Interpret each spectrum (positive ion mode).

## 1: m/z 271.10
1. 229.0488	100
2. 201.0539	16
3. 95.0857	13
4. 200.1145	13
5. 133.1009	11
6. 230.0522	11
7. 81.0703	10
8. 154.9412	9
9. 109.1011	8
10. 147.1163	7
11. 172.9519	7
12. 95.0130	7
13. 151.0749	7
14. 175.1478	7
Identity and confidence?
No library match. No confident formula. Low-mass fragments fit 147.1163 C11H15+, 133.1009 C10H13+, 109.1011 C8H13+, 95.0857 C7H11+, 95.0130 C5H3O2+. RT = 8.0 min

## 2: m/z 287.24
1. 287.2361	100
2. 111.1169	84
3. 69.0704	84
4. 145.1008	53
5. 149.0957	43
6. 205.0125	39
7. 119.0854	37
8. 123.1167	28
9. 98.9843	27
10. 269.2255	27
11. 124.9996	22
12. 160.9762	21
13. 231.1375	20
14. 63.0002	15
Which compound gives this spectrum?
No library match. No confident formula. Low-mass fragments fit 111.1169 C8H15+. RT = 8.3 min

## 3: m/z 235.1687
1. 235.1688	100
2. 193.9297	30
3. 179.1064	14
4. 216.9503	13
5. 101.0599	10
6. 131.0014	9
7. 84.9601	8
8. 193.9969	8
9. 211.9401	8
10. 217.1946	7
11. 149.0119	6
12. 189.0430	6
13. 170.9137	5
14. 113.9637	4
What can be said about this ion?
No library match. No confident formula. Low-mass fragments fit 101.0599 C5H9O2+. RT = 7.5 min

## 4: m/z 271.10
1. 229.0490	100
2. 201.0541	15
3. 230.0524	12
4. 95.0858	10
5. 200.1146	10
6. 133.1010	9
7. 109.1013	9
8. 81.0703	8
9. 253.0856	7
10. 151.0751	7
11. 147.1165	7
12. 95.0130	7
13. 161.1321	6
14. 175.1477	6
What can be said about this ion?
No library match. No confident formula. Low-mass fragments fit 161.1321 C12H17+, 151.0751 C9H11O2+, 147.1165 C11H15+, 133.1010 C10H13+, 109.1013 C8H13+, 95.0858 C7H11+, 95.0130 C5H3O2+. RT = 8.4 min

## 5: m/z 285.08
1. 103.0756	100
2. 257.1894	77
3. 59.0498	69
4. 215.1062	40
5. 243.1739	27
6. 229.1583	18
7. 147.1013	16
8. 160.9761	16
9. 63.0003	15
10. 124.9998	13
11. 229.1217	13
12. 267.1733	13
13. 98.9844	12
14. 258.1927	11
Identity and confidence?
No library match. No confident formula. Low-mass fragments fit 147.1013 C7H15O3+, 103.0756 C5H11O2+. RT = 7.8 min

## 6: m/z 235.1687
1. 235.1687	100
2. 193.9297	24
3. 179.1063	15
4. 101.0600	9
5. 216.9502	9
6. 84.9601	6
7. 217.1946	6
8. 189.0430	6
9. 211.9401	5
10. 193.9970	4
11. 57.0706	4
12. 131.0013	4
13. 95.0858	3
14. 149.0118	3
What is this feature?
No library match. No confident formula. Low-mass fragments fit 101.0600 C5H9O2+, 95.0858 C7H11+. RT = 8.3 min

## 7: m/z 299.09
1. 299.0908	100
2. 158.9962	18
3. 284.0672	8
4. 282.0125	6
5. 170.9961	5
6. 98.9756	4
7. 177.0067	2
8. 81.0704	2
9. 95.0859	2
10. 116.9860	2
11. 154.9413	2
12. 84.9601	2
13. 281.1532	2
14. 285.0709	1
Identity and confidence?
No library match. No confident formula. Low-mass fragments fit 95.0859 C7H11+. RT = 7.1 min

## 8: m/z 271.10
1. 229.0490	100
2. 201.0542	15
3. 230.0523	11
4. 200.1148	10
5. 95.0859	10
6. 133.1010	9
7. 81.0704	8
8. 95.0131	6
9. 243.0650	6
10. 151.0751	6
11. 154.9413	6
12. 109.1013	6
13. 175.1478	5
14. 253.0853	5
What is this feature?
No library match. No confident formula. Low-mass fragments fit 151.0751 C9H11O2+, 133.1010 C10H13+, 109.1013 C8H13+, 95.0859 C7H11+, 95.0131 C5H3O2+. RT = 7.1 min

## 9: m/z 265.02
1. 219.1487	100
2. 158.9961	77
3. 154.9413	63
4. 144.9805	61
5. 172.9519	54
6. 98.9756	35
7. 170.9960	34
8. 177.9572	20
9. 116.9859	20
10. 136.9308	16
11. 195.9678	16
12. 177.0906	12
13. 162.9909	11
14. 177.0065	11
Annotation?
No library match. No confident formula. RT = 8.3 min

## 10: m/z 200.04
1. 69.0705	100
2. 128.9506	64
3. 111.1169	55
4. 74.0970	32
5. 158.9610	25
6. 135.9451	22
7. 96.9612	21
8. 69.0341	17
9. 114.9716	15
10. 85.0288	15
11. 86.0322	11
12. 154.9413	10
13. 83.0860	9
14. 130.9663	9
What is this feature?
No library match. No confident formula. RT = 7.6 min

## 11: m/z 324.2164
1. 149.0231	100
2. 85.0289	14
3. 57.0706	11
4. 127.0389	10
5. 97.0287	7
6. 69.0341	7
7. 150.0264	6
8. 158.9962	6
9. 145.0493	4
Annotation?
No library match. No confident formula. Low-mass fragments fit 127.0389 C6H7O3+, 97.0287 C5H5O2+. RT = 8.5 min

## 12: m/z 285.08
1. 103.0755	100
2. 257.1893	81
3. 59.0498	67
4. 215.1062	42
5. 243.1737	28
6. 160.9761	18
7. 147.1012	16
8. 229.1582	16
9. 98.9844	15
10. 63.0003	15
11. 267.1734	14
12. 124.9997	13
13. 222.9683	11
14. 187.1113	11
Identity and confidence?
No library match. No confident formula. Low-mass fragments fit 147.1012 C7H15O3+, 103.0755 C5H11O2+. RT = 7.4 min

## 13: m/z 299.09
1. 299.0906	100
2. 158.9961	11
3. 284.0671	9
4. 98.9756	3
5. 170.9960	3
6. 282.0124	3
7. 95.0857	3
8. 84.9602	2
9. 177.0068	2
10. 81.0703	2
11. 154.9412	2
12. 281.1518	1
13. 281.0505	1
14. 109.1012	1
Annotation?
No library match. No confident formula. Low-mass fragments fit 109.1012 C8H13+, 95.0857 C7H11+, 81.0703 C6H9+. RT = 7.8 min

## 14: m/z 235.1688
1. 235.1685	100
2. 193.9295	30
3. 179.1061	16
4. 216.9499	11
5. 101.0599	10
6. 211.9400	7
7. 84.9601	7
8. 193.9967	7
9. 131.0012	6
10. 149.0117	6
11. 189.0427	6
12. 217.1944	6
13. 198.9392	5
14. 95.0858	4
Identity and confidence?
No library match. No confident formula. Low-mass fragments fit 101.0599 C5H9O2+, 95.0858 C7H11+. RT = 7.8 min

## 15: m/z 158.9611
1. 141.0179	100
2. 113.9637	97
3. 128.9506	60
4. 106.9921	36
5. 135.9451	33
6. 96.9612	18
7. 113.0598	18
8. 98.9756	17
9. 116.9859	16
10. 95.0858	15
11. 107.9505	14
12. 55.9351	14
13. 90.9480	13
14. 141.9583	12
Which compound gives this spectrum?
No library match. No confident formula. RT = 7.5 min

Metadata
Source: Aspergillus wentii
Acquired on: Q Exactive
Project: FAC-MS A terreus
